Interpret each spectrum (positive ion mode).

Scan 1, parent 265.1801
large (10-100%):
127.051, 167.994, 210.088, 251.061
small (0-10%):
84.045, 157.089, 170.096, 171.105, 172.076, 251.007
No confident formula. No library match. RT 24.2 min.

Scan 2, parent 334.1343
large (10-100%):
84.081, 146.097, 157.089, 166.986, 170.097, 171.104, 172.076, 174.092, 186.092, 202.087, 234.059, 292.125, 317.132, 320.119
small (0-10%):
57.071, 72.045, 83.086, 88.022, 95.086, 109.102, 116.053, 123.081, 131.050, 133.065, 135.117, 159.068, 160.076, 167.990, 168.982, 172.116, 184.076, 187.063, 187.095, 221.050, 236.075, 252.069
Probably not a sample metabolite as such: calcium adduct ion, CaC11H26N4O3S+. RT 24.2 min.

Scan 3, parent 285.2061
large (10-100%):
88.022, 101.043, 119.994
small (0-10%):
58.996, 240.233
Tentative composition C16H29O4+. The call may need more than this one scan. Much of the strong signal is not assigned to this ion. RT 24.2 min.

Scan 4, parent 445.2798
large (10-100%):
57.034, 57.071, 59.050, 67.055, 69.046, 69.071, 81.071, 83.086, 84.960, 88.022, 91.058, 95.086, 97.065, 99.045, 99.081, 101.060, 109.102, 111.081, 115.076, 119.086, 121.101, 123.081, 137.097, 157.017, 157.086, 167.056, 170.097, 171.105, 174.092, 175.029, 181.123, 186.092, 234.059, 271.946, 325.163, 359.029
Fragments with one fitting formula: 137.097 C9H13O+, 123.081 C8H11O+, 121.101 C9H13+, 119.086 C9H11+, 115.076 C6H11O2+, 111.081 C7H11O+, 109.102 C8H13+, 101.060 C5H9O2+, 99.081 C6H11O+, 99.045 C5H7O2+, 97.065 C6H9O+, 95.086 C7H11+, 83.086 C6H11+, 81.071 C6H9+, 69.071 C5H9+, 69.046 C3H5N2+, 67.055 C5H7+, 59.050 C3H7O+, 57.071 C4H9+, 57.034 C3H5O+. No confident formula. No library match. RT 24.2 min.

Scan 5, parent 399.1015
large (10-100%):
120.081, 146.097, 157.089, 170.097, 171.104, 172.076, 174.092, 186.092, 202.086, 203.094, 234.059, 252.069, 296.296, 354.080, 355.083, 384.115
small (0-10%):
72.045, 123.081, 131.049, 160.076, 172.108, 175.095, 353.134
Ranked ion formulas (unconfirmed): C20H19N2O5S+ 0.73. If right, neutral C20H18N2O5S, [M+H]+. Assuming C20H19N2O5S+: peaks explained: 354.080 C19H16NO4S+, 234.059 C12H12NO2S+, 186.092 C12H12NO+, 172.076 C11H10NO+, 160.076 C10H10NO+, 146.097 C10H12N+, 131.049 C9H7O+, 123.081 C8H11O+, 120.081 C8H10N+, 72.045 C3H6NO+. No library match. RT 24.2 min.

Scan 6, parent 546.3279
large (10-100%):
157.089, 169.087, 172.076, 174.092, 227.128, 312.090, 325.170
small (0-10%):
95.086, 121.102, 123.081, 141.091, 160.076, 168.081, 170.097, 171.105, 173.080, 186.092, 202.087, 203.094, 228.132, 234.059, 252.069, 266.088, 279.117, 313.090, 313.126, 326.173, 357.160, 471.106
Fragments with one fitting formula: 169.087 C9H13O3+. No confident formula. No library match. RT 24.2 min.

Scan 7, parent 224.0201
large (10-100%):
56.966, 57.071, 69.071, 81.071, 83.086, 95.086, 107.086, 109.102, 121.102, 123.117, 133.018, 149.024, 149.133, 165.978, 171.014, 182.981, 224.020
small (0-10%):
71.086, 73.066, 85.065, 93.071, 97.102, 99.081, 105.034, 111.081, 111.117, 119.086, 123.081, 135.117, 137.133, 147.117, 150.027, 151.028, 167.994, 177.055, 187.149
Tentative composition C10H10NOS2+. The call may need more than this one scan. RT 24.2 min.

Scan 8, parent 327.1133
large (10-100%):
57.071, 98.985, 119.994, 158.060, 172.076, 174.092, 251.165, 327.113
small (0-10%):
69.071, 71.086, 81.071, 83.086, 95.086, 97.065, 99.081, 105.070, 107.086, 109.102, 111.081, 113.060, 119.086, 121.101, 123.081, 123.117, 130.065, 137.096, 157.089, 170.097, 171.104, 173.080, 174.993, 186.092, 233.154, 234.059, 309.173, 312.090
Fragments with one fitting formula: 113.060 C6H9O2+, 109.102 C8H13+, 105.070 C8H9+, 99.081 C6H11O+, 97.065 C6H9O+, 95.086 C7H11+, 83.086 C6H11+, 69.071 C5H9+, 57.071 C4H9+. No confident formula. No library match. RT 24.2 min.

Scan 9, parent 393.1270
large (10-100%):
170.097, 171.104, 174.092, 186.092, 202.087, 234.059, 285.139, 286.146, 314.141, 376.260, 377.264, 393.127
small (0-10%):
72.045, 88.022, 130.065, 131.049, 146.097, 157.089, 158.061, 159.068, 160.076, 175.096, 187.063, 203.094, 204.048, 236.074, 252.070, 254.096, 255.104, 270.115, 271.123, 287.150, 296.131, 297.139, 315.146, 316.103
Fragments with one fitting formula: 146.097 C10H12N+, 130.065 C9H8N+. No confident formula. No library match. RT 24.2 min.

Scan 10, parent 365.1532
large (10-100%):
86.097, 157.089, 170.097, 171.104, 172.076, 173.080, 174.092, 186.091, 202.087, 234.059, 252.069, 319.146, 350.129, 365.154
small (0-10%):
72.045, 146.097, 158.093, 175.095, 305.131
[M+H]+ of C18H24N2O4S; a weak lead is CC(C)CC(NS(=O)(=O)c1cccc2c(N(C)C)cccc12)C(=O)O or something close to it. RT 24.2 min.
Candidates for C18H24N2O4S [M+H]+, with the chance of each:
  CC(C)CC(NS(=O)(=O)c1cccc2c(N(C)C)cccc12)C(=O)O (34%)
  CCC(C)C(NS(=O)(=O)c1cccc2c(N(C)C)cccc12)C(=O)O (14%)
  other (52%)
Peak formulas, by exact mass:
  86.097 C5H12N+
  146.097 C10H12N+
  157.089 C11H11N+•
  172.076 C11H10NO+ (C7H15NO3S lost)
  186.091 C12H12NO+ (C6H13NO3S lost)
  202.087 C12H12NO2+ (C6H13NO2S lost)
  234.059 C12H12NO2S+ (C6H13NO2 lost)
  365.154 C18H25N2O4S+ precursor

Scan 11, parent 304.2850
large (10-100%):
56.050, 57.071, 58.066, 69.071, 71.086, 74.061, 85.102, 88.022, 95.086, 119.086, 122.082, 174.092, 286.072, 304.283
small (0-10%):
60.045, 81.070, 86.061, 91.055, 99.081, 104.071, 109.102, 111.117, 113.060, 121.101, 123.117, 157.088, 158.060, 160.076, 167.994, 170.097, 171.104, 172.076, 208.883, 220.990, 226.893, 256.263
Ion C17H38NO3+, likely [M+H]+ of C17H37NO3; structure open. RT 24.2 min.
Candidates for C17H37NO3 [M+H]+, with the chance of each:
  N,N-bis(2-hydroxyethyl)tridecan-1-amine oxide, CCCCCCCCCCCCC[N+]([O-])(CCO)CCO (30%)
  CCCCCCCCCCCC(C)[N+]([O-])(CCO)CCO (in silico) (3%)
  other (67%)
Peak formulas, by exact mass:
  56.050 C3H6N+
  57.071 C4H9+
  58.066 C3H8N+
  60.045 C2H6NO+
  69.071 C5H9+
  71.086 C5H11+
  74.061 C3H8NO+
  81.070 C6H9+
  85.102 C6H13+
  86.061 C4H8NO+
  91.055 C7H7+
  95.086 C7H11+
  99.081 C6H11O+
  104.071 C4H10NO2+
  109.102 C8H13+ (C9H25NO3 lost)
  111.117 C8H15+ (C9H23NO3 lost)
  113.060 C6H9O2+ (C11H29NO lost)
  119.086 C9H11+ (C8H27NO3 lost)
  121.101 C9H13+ (C8H25NO3 lost)
  122.082 C4H12NO3+ (C13H26 lost)
  123.117 C9H15+ (C8H23NO3 lost)
  304.283 C17H38NO3+ precursor

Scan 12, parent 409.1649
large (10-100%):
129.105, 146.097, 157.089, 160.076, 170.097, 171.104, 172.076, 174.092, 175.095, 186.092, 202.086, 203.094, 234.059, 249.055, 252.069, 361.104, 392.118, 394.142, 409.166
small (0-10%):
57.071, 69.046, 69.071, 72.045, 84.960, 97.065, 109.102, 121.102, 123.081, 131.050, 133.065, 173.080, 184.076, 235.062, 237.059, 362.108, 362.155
Fragments with one fitting formula: 146.097 C10H12N+, 123.081 C8H11O+, 121.102 C9H13+, 109.102 C8H13+, 72.045 C3H6NO+, 57.071 C4H9+. No confident formula. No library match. RT 24.3 min.

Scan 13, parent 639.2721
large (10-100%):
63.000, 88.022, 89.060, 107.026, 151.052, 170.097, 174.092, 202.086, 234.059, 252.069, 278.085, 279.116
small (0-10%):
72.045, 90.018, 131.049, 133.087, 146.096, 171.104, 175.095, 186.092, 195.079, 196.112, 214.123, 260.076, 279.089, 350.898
Fragments with one fitting formula: 133.087 C6H13O3+, 89.060 C4H9O2+, 72.045 C3H6NO+. No confident formula. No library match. RT 24.3 min.

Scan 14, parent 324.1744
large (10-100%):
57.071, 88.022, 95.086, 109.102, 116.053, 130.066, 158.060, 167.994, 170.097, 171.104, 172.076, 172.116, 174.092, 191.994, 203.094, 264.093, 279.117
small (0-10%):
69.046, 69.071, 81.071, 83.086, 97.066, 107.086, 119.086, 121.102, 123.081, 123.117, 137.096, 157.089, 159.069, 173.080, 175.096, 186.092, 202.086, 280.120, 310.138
Neutral losses: C2H7N to 279.117. Fragments with one fitting formula: 130.066 C9H8N+, 123.117 C9H15+, 123.081 C8H11O+, 121.102 C9H13+, 119.086 C9H11+, 109.102 C8H13+, 107.086 C8H11+, 97.066 C6H9O+, 95.086 C7H11+, 83.086 C6H11+, 81.071 C6H9+, 69.071 C5H9+, 69.046 C3H5N2+, 57.071 C4H9+. Often a marker: 130.066 (indole methylene); isomers are possible. Ranked ion formulas (unconfirmed): C16H26N3O2S+ 0.36. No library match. RT 24.3 min.

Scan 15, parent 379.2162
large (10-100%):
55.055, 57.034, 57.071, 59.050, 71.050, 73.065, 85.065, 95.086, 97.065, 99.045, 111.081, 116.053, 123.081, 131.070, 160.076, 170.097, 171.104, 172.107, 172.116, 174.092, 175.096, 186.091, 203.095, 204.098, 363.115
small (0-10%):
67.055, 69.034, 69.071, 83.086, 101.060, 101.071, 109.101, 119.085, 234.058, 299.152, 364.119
Fragments with one fitting formula: 119.085 C9H11+, 111.081 C7H11O+, 109.101 C8H13+, 101.071 C4H9N2O+, 101.060 C5H9O2+, 99.045 C5H7O2+, 97.065 C6H9O+, 95.086 C7H11+, 85.065 C5H9O+, 83.086 C6H11+, 73.065 C4H9O+, 71.050 C4H7O+, 69.071 C5H9+, 69.034 C4H5O+, 67.055 C5H7+, 59.050 C3H7O+, 57.071 C4H9+, 57.034 C3H5O+, 55.055 C4H7+. No confident formula. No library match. RT 24.3 min.

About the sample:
Source given for the study: environmental samples
Method: amino acid targeted analysis
Material: fracking fluid
Dataset: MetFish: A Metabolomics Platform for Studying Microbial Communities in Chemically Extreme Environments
